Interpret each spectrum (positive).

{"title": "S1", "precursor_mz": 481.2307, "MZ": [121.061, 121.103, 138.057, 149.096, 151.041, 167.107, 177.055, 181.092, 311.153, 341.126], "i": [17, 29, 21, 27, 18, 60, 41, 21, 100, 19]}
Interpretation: Formula: undetermined. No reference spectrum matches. RT 2.0 min.

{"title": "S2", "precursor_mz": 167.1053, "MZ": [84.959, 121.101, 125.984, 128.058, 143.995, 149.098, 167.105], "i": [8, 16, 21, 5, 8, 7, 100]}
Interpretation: Best ion formula, uncertain: C8H16NaO2+. A better scan would help confirm this. RT 2.1 min.

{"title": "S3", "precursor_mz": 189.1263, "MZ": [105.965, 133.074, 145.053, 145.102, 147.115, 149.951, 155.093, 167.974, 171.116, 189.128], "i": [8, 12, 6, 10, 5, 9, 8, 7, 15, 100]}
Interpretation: Best ion formula, uncertain: C13H17O+. A better scan would help confirm this. RT 2.2 min.

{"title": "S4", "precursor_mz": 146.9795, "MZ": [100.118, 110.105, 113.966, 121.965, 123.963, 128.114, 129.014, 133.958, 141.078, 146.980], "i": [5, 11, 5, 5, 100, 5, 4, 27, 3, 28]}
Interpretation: Reads as inorganic or metal-containing ion. Confidence 0.80. RT 2.2 min.

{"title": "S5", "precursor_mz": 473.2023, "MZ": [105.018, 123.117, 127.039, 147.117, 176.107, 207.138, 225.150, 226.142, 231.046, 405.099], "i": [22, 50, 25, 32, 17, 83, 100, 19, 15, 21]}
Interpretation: Best ion formula, uncertain: C22H33O11+. Confidence 0.83. RT 2.2 min.
Annotated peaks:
  105.018 = C3H5O4+
  123.117 = C9H15+
  127.039 = C6H7O3+
  147.117 = C11H15+
  207.138 = C13H19O2+

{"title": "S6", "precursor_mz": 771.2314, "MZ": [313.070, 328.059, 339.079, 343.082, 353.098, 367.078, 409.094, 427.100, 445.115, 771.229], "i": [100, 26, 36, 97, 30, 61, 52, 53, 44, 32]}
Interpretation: [M+H]+ of C34H42O20; a weak lead is 7-O-[alpha-rhamnosyl-(1->2)-glucosyl]isoscoparin, COc1cc(-c2cc(=O)c3c(O)c(C4OC(CO)C(O)C(O)C4O)c(OC4OC(CO)C(O)C(O)C4OC4OC(C)C(O)C(O)C4O)cc3o2)ccc1O or something close to it. Likely class: Flavonoids. Confidence 0.52. RT 2.2 min.
Annotated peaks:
  313.070 = C17H13O6+
  343.082 = C18H15O7+
  353.098 = C20H17O6+
  367.078 = C20H15O7+
  427.100 = C22H19O9+
  771.229 = C34H43O20+ (precursor)

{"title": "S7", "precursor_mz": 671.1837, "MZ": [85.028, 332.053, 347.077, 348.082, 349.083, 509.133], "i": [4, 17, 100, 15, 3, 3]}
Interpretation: C29H35O18+; most likely C29H34O18 as [M+H]+. No structure assigned. Likely class: Flavonoids. Confidence 0.98. RT 2.2 min.
Annotated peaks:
  347.077 = C17H15O8+
Ranked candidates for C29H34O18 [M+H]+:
  0.08 COc1cc(-c2oc3cc(O)c(OC)c(O)c3c(=O)c2OC2OC(COC3OC(CO)C(O)C(O)C3O)C(O)C(O)C2O)ccc1O
  0.03 Limocitrin 3-O-sophoroside, COc1cc(-c2oc3c(OC)c(O)cc(O)c3c(=O)c2OC2OC(CO)C(O)C(O)C2OC2OC(CO)C(O)C(O)C2O)ccc1O
  0.03 COc1cc(-c2oc3c(OC)c(O)cc(O)c3c(=O)c2OC2OC(COC3OC(CO)C(O)C(O)C3O)C(O)C(O)C2O)ccc1O (in silico)
  0.86 other

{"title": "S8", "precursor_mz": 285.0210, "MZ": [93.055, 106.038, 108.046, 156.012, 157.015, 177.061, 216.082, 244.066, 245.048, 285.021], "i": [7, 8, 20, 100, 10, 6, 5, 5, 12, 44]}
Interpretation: [M+H]+ of C10H9ClN4O2S; best candidate, uncertain: Sulfachloropyridazine, Nc1ccc(S(=O)(=O)Nc2ccc(Cl)nn2)cc1. Likely class: Benzene and substituted derivatives. Confidence 0.58. RT 2.2 min.
Annotated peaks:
  156.012 = C6H6NO2S+
  285.021 = C10H10ClN4O2S+ (precursor)
Ranked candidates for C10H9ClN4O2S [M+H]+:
  0.58 Sulfachloropyridazine, Nc1ccc(S(=O)(=O)Nc2ccc(Cl)nn2)cc1
  0.36 Sulfaclozine, Nc1ccc(S(=O)(=O)Nc2cncc(Cl)n2)cc1
  0.06 other

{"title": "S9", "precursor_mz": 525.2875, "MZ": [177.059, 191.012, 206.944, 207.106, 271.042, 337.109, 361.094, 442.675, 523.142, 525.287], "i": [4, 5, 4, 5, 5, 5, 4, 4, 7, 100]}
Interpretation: Best ion formula, uncertain: C22H46NaO12+. Another ion of the same compound would help confirm this. RT 2.3 min.

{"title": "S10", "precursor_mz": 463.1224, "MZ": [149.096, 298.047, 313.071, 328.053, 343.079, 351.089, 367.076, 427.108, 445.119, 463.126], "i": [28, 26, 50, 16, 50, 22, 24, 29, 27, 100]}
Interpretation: Ion formula C22H23O11+; adduct and structure open. RT 2.3 min.

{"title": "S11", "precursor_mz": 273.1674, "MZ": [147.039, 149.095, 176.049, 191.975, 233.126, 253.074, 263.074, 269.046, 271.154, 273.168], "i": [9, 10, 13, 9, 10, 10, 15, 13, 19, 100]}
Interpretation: Ion formula C12H26NaO5+; adduct and structure open. Another ion of the same compound would help confirm this. RT 2.3 min.

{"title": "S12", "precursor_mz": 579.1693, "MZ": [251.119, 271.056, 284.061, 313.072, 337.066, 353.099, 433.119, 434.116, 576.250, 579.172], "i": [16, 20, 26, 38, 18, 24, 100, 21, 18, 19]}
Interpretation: Ion formula C27H31O14+; adduct and structure open. RT 2.3 min.

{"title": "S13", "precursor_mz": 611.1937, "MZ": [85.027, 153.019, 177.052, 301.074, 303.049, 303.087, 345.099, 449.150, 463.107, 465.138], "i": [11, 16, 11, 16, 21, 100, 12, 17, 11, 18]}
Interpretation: [M+H]+ of C28H34O15; a weak lead is Hesperidin, COc1ccc(C2CC(=O)c3c(O)cc(OC4OC(COC5OC(C)C(O)C(O)C5O)C(O)C(O)C4O)cc3O2)cc1O or something close to it. Likely class: Flavonoids. Confidence 0.64. RT 2.4 min.
Annotated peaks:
  85.027 = C4H5O2+
  153.019 = C7H5O4+
  301.074 = C9H17O11+
  303.049 = C15H11O7+
  303.087 = C16H15O6+
  345.099 = C11H21O12+
  463.107 = C18H23O14+
  465.138 = C22H25O11+
Ranked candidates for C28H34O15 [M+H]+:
  0.64 Hesperidin, COc1ccc(C2CC(=O)c3c(O)cc(OC4OC(COC5OC(C)C(O)C(O)C5O)C(O)C(O)C4O)cc3O2)cc1O
  0.04 Clematin, COc1cc(C2CC(=O)c3c(O)cc(OC4OC(COC5OC(C)C(O)C(O)C5O)C(O)C(O)C4O)cc3O2)ccc1O
  0.04 Neohesperidin, COc1ccc(C2CC(=O)c3c(O)cc(OC4OC(CO)C(O)C(O)C4OC4OC(C)C(O)C(O)C4O)cc3O2)cc1O
  0.03 COc1ccc(C=CC(=O)c2c(O)cc(OC3OC(CO)C(O)C(O)C3OC3OC(C)C(O)C(O)C3O)cc2O)cc1O
  0.25 other

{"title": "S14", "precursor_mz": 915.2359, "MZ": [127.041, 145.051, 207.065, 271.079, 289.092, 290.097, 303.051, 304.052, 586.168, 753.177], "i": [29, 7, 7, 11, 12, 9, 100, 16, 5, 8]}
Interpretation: Best ion formula, uncertain: C39H47O25+. A better scan would help confirm this. Confidence 0.83. RT 2.4 min.
Annotated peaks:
  207.065 = C11H11O4+
  271.079 = C12H15O7+
  289.092 = C12H17O8+
  303.051 = C15H11O7+

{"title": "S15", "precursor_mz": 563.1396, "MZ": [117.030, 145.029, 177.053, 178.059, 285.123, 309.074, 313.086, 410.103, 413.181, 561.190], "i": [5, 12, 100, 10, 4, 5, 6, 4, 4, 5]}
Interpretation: Best ion formula, uncertain: C26H27O14+. A better scan would help confirm this. Confidence 0.79. RT 2.4 min.
Annotated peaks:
  145.029 = C9H5O2+
  177.053 = C10H9O3+
  309.074 = C18H13O5+
Ranked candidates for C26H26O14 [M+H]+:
  0.14 COc1cc(C=CC(=O)OC(C(=O)O)C(O)C(OC(=O)C=Cc2ccc(O)c(OC)c2)C(O)C(=O)O)ccc1O
  0.86 other

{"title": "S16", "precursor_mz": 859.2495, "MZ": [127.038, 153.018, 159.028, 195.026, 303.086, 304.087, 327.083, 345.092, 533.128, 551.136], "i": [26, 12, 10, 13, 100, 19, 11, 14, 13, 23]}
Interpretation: C37H47O23+; most likely C37H46O23 as [M+H]+. No structure assigned. Likely class: Flavonoids. Confidence 0.89. RT 2.4 min.
Annotated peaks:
  127.038 = C6H7O3+
  153.018 = C7H5O4+
  159.028 = C6H7O5+
  303.086 = C16H15O6+
  327.083 = C18H15O6+
  345.092 = C25H13O2+
  533.128 = C25H25O13+
  551.136 = C25H27O14+

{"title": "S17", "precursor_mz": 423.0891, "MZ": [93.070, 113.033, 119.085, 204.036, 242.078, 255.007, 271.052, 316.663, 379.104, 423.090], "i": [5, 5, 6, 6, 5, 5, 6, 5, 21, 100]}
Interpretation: Best ion formula, uncertain: C17H20NaO11+. A better scan would help confirm this. RT 2.4 min.

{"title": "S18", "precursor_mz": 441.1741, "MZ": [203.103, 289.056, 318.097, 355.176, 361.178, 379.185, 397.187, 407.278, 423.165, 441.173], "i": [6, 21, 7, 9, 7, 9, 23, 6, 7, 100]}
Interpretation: Best ion formula, uncertain: C19H30NaO10+. A better scan would help confirm this. RT 2.6 min.

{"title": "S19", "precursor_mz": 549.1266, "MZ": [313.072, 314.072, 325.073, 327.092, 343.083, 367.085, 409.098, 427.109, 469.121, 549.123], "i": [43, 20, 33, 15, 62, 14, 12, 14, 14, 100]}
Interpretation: Best ion formula, uncertain: C25H25O14+. Confidence 0.83. RT 2.7 min.
Annotated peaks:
  313.072 = C17H13O6+
  325.073 = C11H17O11+
  343.083 = C18H15O7+
  367.085 = C13H19O12+
  549.123 = C25H25O14+ (precursor)

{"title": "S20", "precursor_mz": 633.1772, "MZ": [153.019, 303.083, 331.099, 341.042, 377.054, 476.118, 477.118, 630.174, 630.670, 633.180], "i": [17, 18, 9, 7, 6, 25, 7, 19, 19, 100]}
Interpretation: Best ion formula, uncertain: C28H34NaO15+. Confidence 0.86. RT 2.8 min.
Annotated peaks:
  303.083 = C14H16NaO6+
  633.180 = C28H34NaO15+ (precursor)
Ranked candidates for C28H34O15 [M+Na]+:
  0.10 Hesperidin, COc1ccc(C2CC(=O)c3c(O)cc(OC4OC(COC5OC(C)C(O)C(O)C5O)C(O)C(O)C4O)cc3O2)cc1O
  0.90 other

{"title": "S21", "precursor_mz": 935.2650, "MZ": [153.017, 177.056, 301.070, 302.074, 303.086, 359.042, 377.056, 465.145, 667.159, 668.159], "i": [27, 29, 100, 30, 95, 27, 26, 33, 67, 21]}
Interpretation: Best ion formula, uncertain: C39H51O26+. Confidence 0.88. RT 2.8 min.
Annotated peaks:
  153.017 = C7H5O4+
  301.070 = C16H13O6+
  303.086 = C16H15O6+
  359.042 = C10H15O14+
  667.159 = C22H35O23+

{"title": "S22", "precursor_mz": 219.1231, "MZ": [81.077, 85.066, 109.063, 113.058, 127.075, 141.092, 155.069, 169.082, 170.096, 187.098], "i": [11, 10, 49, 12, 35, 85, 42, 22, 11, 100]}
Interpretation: Best ion formula, uncertain: C10H19O5+. A better scan would help confirm this. RT 2.8 min.

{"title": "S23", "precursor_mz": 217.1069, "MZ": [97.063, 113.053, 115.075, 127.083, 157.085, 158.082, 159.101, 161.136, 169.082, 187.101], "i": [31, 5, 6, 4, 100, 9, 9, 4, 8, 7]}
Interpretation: Best ion formula, uncertain: C10H17O5+. Confidence 0.54. RT 2.9 min.
Annotated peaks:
  115.075 = C6H11O2+
  157.085 = C8H13O3+
  159.101 = C8H15O3+
Ranked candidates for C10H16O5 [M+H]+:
  0.11 (2-acetyloxy-4,5-dimethyloxolan-3-yl) acetate, CC(=O)OC1OC(C)C(C)C1OC(C)=O
  0.04 [(1R,3R)-3-acetyloxy-5-hydroxycyclohexyl] acetate, CC(=O)OC1CC(O)CC(OC(C)=O)C1
  0.03 (6-acetyloxy-2-methyloxan-3-yl) acetate, CC(=O)OC1CCC(OC(C)=O)C(C)O1
  0.82 other

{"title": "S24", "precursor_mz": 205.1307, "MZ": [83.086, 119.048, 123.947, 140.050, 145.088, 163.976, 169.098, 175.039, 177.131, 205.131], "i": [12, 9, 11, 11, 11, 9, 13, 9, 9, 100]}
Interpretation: Best ion formula, uncertain: C10H18N2NaO+. A better scan would help confirm this. RT 2.9 min.

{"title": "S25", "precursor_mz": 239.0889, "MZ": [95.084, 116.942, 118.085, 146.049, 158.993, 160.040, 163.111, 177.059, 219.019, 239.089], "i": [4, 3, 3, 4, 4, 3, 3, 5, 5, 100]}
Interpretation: Ion formula C10H16NaO5+; adduct and structure open. Another ion of the same compound would help confirm this. RT 2.9 min.

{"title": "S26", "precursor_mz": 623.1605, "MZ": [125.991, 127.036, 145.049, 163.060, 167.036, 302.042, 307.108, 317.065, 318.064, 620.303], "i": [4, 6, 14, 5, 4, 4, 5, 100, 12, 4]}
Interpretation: C28H31O16+; most likely C28H30O16 as [M+H]+. No structure assigned. Likely class: Flavonoids. Confidence 0.80. RT 2.9 min.
Annotated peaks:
  145.049 = C6H9O4+
  163.060 = C6H11O5+
  317.065 = C16H13O7+

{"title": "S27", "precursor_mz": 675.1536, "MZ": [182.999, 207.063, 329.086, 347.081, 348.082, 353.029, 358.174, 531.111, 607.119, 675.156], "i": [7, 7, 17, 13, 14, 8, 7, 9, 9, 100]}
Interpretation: C29H32NaO17+; most likely C29H32O17 as [M+Na]+. No structure assigned. Confidence 0.79. RT 2.9 min.
Annotated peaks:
  207.063 = C9H12NaO4+
  675.156 = C29H32NaO17+ (precursor)
Ranked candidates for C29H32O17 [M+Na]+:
  0.44 COc1cc(-c2oc3c(OC)c(O)cc(O)c3c(=O)c2OC2OC(COC(=O)CC(C)(O)CC(=O)O)C(O)C(O)C2O)ccc1O
  0.06 CC1OC(OCC2OC(Oc3c(-c4ccc(O)c(O)c4)oc4cc(OCCO)cc(O)c4c3=O)=C(O)C(O)C2O)C(O)C(O)C1O
  0.50 other

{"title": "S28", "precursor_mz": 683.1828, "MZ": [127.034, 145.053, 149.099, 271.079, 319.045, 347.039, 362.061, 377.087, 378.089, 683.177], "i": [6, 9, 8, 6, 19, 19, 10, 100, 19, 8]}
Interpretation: C30H35O18+; most likely C30H34O18 as [M+H]+. No structure assigned. Confidence 0.89. RT 3.0 min.
Annotated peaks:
  271.079 = C12H15O7+
  319.045 = C15H11O8+
  347.039 = C16H11O9+
  377.087 = C18H17O9+
  683.177 = C30H35O18+ (precursor)

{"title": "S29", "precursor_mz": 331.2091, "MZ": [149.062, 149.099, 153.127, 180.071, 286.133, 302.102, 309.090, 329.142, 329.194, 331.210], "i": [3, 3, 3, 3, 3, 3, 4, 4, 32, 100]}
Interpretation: Ion formula C15H32NaO6+; adduct and structure open. Another ion of the same compound would help confirm this. RT 3.0 min.

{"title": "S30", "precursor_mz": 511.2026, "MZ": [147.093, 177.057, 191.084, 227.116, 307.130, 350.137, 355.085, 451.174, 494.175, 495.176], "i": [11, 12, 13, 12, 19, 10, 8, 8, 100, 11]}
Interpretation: Losses from the precursor: NH3 to 494.175. Candidate ion formulas, none certain: C25H30F3N2O6+, score 0.45; C23H29F2N4O7+, score 0.15. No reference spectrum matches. RT 3.0 min.

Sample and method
Species: Citrus sinensis
MS platform: maXis 4G
Preparation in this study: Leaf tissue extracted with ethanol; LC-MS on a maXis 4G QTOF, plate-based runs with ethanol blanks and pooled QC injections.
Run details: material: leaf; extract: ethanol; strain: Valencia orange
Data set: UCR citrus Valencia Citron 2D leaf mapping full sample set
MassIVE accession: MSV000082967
